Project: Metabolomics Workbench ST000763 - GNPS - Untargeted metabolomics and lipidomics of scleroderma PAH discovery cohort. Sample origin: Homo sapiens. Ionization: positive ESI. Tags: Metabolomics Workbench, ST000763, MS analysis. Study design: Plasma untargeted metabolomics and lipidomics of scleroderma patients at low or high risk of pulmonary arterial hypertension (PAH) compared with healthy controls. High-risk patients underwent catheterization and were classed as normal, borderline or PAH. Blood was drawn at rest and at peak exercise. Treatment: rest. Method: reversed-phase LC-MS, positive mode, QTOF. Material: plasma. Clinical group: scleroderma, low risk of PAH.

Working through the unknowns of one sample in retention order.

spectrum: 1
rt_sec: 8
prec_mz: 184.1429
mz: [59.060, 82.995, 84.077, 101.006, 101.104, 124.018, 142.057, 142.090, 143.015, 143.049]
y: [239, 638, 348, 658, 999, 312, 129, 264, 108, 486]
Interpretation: By mass alone: 59.060 C2H7N2+. Formula: undetermined. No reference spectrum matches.

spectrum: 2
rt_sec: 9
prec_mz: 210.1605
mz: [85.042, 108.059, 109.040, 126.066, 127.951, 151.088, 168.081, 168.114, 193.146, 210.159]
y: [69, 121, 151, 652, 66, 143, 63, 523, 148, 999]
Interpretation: C11H20N3O+; most likely C11H19N3O as [M+H]+. No structure assigned. This scan alone may not settle the call. (p = 0.73).
Peaks: m/z 210.159 precursor; m/z 168.114 C8H14N3O+ (C3H6 lost); m/z 151.088 C8H11N2O+ (C3H9N lost); m/z 126.066 C5H8N3O+ (C6H12 lost); m/z 109.040 C5H5N2O+

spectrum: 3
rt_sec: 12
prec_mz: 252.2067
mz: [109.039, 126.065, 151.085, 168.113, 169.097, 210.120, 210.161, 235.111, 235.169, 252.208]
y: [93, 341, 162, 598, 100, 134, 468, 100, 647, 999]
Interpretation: Neutral losses: C3H6 to 210.161. By mass alone: 109.039 C5H5N2O+. Tentative formulas, best first: C14H26N3O+ 0.21. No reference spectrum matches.

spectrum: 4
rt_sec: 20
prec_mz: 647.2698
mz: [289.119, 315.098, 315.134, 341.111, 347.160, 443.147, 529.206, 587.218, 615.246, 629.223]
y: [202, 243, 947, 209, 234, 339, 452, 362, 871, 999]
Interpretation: Neutral losses: CH4O to 615.246. Formula: undetermined. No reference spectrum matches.

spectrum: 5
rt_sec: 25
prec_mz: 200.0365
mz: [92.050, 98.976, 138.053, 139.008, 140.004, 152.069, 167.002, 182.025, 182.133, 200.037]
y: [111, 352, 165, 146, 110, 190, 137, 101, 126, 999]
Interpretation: Reads as iron adduct ion (FeC7H14NO2+). (p = 0.64)

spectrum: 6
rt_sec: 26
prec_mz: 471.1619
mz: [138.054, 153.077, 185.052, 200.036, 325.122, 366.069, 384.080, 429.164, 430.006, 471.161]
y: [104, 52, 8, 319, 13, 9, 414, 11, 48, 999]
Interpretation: Best ion formula, uncertain: C20H32KO10+. Another ion of the same compound would help confirm this.

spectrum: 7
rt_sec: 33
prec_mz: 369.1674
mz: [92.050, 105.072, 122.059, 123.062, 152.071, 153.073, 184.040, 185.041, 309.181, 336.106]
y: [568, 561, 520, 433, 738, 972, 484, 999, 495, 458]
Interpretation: Best ion formula, uncertain: C22H25O5+. This scan alone may not settle the call.

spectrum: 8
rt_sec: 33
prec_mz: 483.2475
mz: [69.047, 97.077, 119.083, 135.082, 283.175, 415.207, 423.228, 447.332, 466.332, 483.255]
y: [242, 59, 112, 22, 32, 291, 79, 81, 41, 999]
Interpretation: Neutral losses: C2H4O2 to 423.228. By mass alone: 135.082 C9H11O+. Formula: undetermined. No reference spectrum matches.
